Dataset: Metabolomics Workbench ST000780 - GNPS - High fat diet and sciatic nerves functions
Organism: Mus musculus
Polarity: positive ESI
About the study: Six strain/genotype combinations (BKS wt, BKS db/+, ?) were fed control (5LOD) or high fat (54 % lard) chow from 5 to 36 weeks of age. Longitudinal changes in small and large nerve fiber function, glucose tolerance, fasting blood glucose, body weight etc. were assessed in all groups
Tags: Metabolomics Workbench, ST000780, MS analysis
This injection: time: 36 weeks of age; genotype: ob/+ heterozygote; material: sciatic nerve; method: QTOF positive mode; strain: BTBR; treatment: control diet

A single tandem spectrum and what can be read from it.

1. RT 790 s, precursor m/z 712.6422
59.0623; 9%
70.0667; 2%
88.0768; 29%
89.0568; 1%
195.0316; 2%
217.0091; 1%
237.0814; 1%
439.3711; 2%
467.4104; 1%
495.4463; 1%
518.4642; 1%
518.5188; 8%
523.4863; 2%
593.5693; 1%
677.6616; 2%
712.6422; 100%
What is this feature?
Best ion formula, uncertain: C43H86NO6+. Confidence 0.76.
